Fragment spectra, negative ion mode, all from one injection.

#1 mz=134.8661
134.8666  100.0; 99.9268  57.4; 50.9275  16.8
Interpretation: Reads as inorganic or metal-containing ion. This scan alone may not settle the call. (p = 0.78) The spectrum may be mixed. It comes off at 1921 s. Energy setting: 53.

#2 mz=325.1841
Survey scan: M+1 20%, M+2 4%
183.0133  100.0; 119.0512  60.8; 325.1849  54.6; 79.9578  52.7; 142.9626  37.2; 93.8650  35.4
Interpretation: Best ion formula, uncertain: C18H29O3S-. (p = 0.52). It comes off at 1921 s. Energy setting: 53.
Peaks: 325.1849 = precursor | 183.0133 = C8H7O3S- | 119.0512 = C8H7O-
Candidates for C18H30O3S [M-H]-, with the chance of each: 0.30 2-dodecylbenzenesulfonic acid, CCCCCCCCCCCCc1ccccc1S(=O)(=O)O | 0.70 something else

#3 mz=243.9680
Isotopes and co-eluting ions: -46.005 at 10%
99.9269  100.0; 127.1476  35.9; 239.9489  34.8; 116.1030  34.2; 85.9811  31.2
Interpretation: Reads as inorganic or metal-containing ion. (p = 0.65). It comes off at 1925 s. Energy setting: 53.

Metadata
Source: Rattus norvegicus
Acquired on: Thermo Q Exactive Orbitrap
Sample: health: control (group housed); treatment: vehicle (saline); time: 3 weeks treatment; material: serum; group: Control; chromatography: HILIC; SeQuant ZIC-HILIC (150 x 2.1mm,5um)
Project: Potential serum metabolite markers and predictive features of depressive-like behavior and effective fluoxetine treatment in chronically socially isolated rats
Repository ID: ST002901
